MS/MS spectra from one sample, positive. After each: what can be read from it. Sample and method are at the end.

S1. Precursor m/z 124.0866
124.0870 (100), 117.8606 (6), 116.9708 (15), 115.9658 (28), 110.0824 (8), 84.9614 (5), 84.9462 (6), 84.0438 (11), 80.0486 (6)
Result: The ion is C6H10N3+. This scan alone may not settle the call. Elutes at 7.8 min.

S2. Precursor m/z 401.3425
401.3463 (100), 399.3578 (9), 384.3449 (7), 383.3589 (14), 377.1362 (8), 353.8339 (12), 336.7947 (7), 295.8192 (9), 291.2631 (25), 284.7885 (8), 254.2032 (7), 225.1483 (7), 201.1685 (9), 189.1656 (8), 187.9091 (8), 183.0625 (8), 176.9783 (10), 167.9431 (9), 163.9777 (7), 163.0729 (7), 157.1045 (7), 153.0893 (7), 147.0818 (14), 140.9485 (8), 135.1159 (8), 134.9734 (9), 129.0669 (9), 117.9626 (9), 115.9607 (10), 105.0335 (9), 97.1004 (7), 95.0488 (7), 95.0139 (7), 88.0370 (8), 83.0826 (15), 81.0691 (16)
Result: Small ions: 97.1004 C7H13+, 95.0488 C6H7O+. Elutes at 7.8 min.

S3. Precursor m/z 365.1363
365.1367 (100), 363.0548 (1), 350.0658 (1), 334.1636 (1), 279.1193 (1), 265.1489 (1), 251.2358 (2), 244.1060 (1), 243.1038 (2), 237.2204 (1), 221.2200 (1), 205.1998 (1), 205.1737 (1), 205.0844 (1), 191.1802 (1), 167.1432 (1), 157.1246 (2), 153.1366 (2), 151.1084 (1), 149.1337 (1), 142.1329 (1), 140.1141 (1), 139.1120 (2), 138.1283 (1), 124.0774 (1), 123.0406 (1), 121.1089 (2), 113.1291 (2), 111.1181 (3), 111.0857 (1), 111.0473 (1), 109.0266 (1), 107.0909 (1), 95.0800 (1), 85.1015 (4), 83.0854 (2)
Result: Best ion formula, uncertain: C20H22NaO5+. This scan alone may not settle the call. Elutes at 7.9 min.

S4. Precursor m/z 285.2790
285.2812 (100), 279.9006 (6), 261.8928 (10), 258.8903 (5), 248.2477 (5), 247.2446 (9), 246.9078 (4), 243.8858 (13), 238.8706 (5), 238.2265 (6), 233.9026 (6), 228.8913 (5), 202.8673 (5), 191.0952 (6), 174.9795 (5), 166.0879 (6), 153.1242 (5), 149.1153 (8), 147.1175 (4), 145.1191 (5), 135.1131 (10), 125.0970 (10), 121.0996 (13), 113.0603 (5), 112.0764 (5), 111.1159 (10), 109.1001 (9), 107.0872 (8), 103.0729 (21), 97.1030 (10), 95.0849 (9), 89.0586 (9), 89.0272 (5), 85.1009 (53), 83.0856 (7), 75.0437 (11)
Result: Small ions: 85.1009 C6H13+, 83.0856 C6H11+, 75.0437 C3H7O2+. Elutes at 7.9 min.

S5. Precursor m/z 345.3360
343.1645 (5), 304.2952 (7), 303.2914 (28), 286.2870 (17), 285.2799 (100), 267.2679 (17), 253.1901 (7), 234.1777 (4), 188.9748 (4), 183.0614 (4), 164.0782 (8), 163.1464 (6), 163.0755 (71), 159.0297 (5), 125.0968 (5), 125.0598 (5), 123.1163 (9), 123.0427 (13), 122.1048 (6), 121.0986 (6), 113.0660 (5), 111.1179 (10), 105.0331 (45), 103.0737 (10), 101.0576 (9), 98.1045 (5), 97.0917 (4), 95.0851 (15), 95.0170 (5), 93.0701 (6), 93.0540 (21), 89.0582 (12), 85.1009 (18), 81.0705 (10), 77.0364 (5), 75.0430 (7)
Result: Best ion formula, uncertain: C21H45O3+. This scan alone may not settle the call. Elutes at 7.9 min.

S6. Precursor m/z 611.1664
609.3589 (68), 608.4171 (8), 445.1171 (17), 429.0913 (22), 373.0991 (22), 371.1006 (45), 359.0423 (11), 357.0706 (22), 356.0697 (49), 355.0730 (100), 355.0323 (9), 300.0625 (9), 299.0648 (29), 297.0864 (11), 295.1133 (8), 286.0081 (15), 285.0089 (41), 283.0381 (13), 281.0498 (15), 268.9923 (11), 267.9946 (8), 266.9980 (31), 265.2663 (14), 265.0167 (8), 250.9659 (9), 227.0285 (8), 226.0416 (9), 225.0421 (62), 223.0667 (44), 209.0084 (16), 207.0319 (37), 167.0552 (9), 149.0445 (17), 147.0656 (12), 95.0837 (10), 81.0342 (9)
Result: Small ions: 149.0445 C5H9O5+. Elutes at 7.9 min.

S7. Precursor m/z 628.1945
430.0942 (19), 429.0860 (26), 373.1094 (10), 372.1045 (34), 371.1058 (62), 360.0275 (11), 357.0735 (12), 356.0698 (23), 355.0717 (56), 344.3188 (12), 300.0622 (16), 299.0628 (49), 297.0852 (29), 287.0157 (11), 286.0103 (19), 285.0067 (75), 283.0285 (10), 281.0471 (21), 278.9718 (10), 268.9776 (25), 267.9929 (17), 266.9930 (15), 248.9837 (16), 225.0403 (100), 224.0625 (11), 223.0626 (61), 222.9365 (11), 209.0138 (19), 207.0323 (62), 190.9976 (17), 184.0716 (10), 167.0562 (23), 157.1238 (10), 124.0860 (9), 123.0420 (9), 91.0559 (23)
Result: Likely siloxane background ion. This scan alone may not settle the call. Elutes at 7.9 min.

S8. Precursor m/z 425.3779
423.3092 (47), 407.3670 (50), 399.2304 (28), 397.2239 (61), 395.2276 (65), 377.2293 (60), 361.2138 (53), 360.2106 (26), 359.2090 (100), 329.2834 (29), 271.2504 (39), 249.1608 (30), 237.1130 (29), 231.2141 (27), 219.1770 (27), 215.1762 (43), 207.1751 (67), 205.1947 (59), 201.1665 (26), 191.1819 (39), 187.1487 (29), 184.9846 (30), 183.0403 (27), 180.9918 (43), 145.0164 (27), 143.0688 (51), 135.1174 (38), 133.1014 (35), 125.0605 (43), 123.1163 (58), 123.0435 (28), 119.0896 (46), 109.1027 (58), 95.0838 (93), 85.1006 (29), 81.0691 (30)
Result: Precursor loses H2O to 407.3670. Small ions: 133.1014 C10H13+, 123.1163 C9H15+, 123.0435 C7H7O2+, 85.1006 C6H13+. Elutes at 7.9 min.

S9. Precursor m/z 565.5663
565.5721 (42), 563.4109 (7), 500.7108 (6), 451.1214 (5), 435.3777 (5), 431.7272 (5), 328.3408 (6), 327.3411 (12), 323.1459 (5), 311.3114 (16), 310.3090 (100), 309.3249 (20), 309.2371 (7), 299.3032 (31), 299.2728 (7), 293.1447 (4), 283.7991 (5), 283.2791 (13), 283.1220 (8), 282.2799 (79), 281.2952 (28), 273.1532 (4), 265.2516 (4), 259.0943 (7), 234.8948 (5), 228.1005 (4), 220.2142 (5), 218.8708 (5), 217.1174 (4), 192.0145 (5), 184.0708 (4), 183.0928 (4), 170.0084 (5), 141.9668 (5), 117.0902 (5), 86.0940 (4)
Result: The ion is C36H73N2O2+. This scan alone may not settle the call. Elutes at 8.0 min.

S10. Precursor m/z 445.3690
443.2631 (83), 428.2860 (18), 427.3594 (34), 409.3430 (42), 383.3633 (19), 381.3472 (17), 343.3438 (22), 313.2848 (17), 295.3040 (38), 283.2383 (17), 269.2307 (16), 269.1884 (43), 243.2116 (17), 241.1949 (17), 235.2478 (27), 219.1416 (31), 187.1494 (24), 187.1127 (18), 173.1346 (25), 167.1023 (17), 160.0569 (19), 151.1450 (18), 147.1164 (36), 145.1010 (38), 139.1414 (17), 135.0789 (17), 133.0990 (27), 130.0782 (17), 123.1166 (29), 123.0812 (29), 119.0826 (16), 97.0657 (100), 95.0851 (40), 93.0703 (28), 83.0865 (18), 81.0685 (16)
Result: Best ion formula, uncertain: C29H49O3+. This scan alone may not settle the call. Elutes at 8.0 min.

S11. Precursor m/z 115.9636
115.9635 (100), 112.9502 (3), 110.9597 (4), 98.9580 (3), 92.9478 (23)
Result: Likely inorganic or metal-containing ion. Elutes at 8.1 min.

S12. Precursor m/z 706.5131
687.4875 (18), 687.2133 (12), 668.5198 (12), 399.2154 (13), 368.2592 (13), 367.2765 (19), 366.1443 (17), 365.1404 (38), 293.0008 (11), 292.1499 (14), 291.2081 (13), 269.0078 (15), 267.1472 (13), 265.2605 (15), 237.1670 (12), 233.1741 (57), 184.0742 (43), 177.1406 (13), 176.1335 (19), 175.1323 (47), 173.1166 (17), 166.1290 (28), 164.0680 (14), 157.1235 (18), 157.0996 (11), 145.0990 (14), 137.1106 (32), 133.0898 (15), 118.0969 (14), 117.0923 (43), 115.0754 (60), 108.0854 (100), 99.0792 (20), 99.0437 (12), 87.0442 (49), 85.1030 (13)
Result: Small ions: 173.1166 C9H17O3+, 115.0754 C6H11O2+, 99.0437 C5H7O2+, 87.0442 C4H7O2+. Elutes at 8.1 min.

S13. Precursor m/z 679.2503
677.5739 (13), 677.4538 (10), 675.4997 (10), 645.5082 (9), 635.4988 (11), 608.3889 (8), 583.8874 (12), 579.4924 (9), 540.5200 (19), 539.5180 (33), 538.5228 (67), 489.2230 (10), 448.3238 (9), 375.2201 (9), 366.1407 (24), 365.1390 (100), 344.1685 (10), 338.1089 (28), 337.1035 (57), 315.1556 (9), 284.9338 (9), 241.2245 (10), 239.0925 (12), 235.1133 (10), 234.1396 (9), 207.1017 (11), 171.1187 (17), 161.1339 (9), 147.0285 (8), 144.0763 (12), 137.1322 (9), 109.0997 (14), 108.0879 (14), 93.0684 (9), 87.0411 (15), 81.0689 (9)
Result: Small ions: 147.0285 C5H7O5+, 144.0763 C5H10N3O2+, 137.1322 C10H17+. Elutes at 8.1 min.

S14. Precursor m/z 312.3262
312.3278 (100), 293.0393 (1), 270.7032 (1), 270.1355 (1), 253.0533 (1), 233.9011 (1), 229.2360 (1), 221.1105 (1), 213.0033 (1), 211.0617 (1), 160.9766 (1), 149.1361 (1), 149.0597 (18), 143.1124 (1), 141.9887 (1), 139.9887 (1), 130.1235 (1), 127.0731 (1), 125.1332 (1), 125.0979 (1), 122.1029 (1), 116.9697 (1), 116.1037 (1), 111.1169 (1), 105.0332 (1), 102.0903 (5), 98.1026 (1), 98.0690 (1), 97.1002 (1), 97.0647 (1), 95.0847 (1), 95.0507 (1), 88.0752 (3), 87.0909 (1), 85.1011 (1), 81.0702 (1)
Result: Small ions: 97.0647 C6H9O+, 88.0752 C4H10NO+. Elutes at 8.1 min.

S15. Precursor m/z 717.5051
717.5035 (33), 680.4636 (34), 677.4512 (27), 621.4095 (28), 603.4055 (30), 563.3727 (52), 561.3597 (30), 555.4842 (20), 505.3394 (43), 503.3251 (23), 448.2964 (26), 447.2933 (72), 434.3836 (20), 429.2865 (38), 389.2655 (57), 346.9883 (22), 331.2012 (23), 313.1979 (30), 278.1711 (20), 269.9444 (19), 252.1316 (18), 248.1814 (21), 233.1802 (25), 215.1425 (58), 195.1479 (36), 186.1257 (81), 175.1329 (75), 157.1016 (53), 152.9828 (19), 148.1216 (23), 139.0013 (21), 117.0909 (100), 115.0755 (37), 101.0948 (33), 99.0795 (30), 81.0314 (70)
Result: Small ions: 117.0909 C6H13O2+, 115.0755 C6H11O2+. Elutes at 8.1 min.

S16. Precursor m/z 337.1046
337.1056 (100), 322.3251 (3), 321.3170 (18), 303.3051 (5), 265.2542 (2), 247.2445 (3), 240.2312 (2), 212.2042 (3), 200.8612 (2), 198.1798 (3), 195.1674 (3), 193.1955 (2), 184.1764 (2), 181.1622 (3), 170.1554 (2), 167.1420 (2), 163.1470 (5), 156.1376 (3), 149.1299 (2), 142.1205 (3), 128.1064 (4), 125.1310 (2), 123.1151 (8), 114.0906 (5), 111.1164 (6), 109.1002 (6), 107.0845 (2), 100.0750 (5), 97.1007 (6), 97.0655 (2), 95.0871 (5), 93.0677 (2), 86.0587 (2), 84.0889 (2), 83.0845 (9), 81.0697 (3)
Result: Best ion formula, uncertain: C18H18NaO5+. Elutes at 8.1 min.

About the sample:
Source: Homo sapiens
Instrument: maXis
Clinical group: born by C-section
Material: stool
Treatment: antibiotic use within <1 month
Extract: 90% EtOH
Data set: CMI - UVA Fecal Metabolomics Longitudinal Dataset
